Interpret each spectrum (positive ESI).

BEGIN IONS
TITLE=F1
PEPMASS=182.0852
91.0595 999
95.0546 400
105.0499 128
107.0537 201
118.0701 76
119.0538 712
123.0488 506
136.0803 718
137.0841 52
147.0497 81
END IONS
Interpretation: Tentative formulas, best first: C6H16NO3S+ (score 0.90, explains 67%). Top candidate: [M+H]+ of C6H15NO3S. Losses from the precursor: CH2O2 to 136.0803, C2H5NO2 to 107.0537. Observed at 0.3 min.

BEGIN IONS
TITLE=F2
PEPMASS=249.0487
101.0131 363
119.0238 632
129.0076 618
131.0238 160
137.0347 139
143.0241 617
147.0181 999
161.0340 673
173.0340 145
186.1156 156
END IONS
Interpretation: Reads as calcium adduct ion (CaC11H14N2Cl+). Observed at 0.3 min.

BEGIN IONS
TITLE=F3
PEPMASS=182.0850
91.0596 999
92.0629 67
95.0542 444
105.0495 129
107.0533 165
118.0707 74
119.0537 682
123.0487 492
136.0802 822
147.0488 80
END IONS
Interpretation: Tentative formulas, best first: C6H16NO3S+ (score 0.85, explains 58%). Top candidate: [M+H]+ of C6H15NO3S. Losses from the precursor: CH2O2 to 136.0802, C2H5NO2 to 107.0533. Observed at 0.4 min.

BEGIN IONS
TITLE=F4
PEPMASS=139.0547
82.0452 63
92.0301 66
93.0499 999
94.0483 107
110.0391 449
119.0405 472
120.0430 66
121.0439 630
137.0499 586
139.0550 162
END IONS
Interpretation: Losses from the precursor: H2O to 121.0439, CH2O2 to 93.0499. Observed at 0.4 min.

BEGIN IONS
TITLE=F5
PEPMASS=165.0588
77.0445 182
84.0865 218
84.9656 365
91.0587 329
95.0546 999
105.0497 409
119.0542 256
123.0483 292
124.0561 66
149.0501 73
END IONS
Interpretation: Reads as inorganic or metal-containing ion. A better scan would help confirm this. Observed at 0.4 min.

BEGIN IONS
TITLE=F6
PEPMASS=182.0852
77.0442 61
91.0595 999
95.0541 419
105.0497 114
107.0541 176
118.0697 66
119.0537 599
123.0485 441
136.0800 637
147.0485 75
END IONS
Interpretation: Tentative formulas, best first: C6H16NO3S+ (score 0.87, explains 65%). Top candidate: [M+H]+ of C6H15NO3S. Losses from the precursor: CH2O2 to 136.0800, C2H5NO2 to 107.0541. Observed at 0.4 min.

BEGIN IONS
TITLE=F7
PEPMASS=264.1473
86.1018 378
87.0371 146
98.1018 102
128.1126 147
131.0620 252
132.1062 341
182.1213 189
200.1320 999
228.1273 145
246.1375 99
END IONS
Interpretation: Ion formula probably C11H22NO6+. A better scan would help confirm this. Some main peaks are unassigned, so the spectrum may be mixed. Observed at 0.5 min.

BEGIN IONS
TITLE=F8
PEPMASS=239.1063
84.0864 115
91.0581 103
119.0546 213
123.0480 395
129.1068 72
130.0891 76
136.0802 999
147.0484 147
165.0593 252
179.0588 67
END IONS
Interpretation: Tentative formulas, best first: C8H19N2O4S+ (score 0.21, explains 63%). Observed at 0.7 min.

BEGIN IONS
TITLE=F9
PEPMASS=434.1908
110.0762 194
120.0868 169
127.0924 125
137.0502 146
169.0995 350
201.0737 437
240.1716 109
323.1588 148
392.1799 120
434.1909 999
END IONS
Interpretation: C17H32N5O4S2+; most likely C17H31N5O4S2 as [M+H]+. No structure assigned. A better scan would help confirm this. Observed at 0.7 min.

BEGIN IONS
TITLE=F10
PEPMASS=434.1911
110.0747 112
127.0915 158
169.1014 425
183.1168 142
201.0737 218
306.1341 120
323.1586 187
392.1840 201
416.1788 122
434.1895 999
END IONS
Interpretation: C17H32N5O4S2+; most likely C17H31N5O4S2 as [M+H]+. No structure assigned. A better scan would help confirm this. Observed at 0.7 min.

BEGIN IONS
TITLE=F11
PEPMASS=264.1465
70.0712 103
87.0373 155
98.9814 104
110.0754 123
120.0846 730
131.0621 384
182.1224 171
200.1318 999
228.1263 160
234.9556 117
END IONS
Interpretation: Ion formula probably C11H22NO6+. A better scan would help confirm this. Some main peaks are unassigned, so the spectrum may be mixed. Observed at 0.8 min.

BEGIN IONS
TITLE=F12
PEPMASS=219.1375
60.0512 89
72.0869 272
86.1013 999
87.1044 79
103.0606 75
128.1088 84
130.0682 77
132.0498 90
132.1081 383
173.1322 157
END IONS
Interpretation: Losses from the precursor: CH2O2 to 173.1322. Observed at 0.9 min.

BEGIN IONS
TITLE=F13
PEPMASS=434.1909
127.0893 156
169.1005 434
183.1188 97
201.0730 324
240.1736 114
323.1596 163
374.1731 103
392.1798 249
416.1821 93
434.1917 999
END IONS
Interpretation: C17H32N5O4S2+; most likely C17H31N5O4S2 as [M+H]+. No structure assigned. A better scan would help confirm this. Observed at 0.9 min.

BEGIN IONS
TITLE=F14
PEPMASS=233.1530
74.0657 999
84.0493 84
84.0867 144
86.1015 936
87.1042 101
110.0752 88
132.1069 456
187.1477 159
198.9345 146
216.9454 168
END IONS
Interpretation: Composition C10H21N2O4+; not identified further. A better scan would help confirm this. Some main peaks are unassigned, so the spectrum may be mixed. Observed at 1.0 min.

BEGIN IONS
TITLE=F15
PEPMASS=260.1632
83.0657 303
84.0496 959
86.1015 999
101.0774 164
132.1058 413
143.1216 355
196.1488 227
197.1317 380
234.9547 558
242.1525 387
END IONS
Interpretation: Ion formula probably C11H22N3O4+. A better scan would help confirm this. Some main peaks are unassigned, so the spectrum may be mixed. Observed at 1.0 min.

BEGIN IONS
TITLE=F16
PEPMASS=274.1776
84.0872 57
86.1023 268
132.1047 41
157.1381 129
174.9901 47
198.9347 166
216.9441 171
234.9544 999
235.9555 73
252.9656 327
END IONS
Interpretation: Composition C12H24N3O4+; not identified further. This ion alone may not settle the call. Some main peaks are unassigned, so the spectrum may be mixed. Observed at 1.0 min.

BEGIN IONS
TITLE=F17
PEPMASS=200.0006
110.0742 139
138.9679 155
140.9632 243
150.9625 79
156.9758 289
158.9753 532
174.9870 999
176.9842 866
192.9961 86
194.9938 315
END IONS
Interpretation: Reads as inorganic or metal-containing ion. Observed at 1.1 min.

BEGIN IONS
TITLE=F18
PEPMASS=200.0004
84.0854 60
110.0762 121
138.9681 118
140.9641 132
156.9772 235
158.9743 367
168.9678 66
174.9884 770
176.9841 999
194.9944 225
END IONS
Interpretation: Reads as inorganic or metal-containing ion. Observed at 1.2 min.

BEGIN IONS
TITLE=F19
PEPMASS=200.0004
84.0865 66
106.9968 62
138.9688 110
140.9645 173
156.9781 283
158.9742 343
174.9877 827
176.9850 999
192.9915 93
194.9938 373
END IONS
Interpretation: Reads as inorganic or metal-containing ion. Observed at 1.3 min.

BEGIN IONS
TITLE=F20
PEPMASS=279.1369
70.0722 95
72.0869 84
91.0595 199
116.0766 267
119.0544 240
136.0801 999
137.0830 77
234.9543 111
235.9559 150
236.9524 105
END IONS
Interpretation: Ion formula probably C14H19N2O4+. A better scan would help confirm this. Some main peaks are unassigned, so the spectrum may be mixed. Observed at 1.4 min.

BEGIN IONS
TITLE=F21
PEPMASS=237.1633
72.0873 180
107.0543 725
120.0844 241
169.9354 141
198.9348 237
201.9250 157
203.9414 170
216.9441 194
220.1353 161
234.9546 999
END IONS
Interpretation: Ion formula probably C13H21N2O2+. The call may need more than this one scan. Some main peaks are unassigned, so the spectrum may be mixed. Observed at 1.4 min.

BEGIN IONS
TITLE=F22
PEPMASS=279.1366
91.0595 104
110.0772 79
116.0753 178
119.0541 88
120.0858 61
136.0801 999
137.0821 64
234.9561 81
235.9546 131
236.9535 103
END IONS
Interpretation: Ion formula probably C14H19N2O4+. A better scan would help confirm this. Some main peaks are unassigned, so the spectrum may be mixed. Observed at 1.4 min.

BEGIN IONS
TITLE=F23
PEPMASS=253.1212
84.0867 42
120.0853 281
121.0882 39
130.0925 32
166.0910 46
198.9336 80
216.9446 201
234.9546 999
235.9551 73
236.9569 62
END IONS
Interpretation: Ion formula probably C12H17N2O4+. The call may need more than this one scan. Some main peaks are unassigned, so the spectrum may be mixed. Observed at 1.4 min.

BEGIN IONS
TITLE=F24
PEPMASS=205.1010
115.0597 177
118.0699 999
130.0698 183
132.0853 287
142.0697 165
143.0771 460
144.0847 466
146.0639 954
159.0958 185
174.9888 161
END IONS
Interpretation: C11H13N2O2+; most likely C11H12N2O2 as [M+H]+. No structure assigned. Some main peaks are unassigned, so the spectrum may be mixed. Observed at 1.5 min.

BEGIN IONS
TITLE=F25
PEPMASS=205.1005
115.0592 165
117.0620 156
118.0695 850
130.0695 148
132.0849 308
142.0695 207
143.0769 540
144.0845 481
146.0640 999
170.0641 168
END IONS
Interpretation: C11H13N2O2+; most likely C11H12N2O2 as [M+H]+. No structure assigned. Some main peaks are unassigned, so the spectrum may be mixed. Observed at 1.5 min.

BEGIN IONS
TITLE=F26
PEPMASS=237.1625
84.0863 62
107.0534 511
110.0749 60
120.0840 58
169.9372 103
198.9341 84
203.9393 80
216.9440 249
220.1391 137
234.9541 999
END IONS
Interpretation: Ion formula probably C13H21N2O2+. The call may need more than this one scan. Some main peaks are unassigned, so the spectrum may be mixed. Observed at 1.5 min.

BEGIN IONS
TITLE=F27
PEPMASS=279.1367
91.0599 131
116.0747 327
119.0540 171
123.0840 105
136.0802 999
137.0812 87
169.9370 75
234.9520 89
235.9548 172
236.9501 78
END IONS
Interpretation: Ion formula probably C14H19N2O4+. A better scan would help confirm this. Some main peaks are unassigned, so the spectrum may be mixed. Observed at 1.5 min.

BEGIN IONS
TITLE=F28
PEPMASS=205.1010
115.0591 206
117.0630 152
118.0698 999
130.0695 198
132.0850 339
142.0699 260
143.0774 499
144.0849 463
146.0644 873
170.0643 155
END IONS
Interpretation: C11H13N2O2+; most likely C11H12N2O2 as [M+H]+. No structure assigned. Some main peaks are unassigned, so the spectrum may be mixed. Observed at 1.6 min.

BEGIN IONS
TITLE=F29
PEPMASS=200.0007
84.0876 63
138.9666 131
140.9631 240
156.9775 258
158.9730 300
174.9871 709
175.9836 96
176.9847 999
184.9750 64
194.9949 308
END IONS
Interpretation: Reads as inorganic or metal-containing ion. Observed at 1.7 min.

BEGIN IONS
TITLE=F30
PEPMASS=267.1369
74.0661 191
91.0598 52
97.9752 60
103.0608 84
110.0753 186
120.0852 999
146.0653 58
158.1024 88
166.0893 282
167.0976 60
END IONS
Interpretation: Ion formula probably C13H19N2O4+. A better scan would help confirm this. Some main peaks are unassigned, so the spectrum may be mixed. Observed at 1.8 min.

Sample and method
Organism or sample type: Mus musculus
Mass spectrometer: impact
Material: feces
Infection phase: pre
Treatment: uninfected control
Extract: 50% methanol
Latitude and longitude as deposited: 32.84 N, 117.26 W
Health: healthy
Method: LC-MS C18 positive ESI, maXis Impact
Time: day 0 post-infection
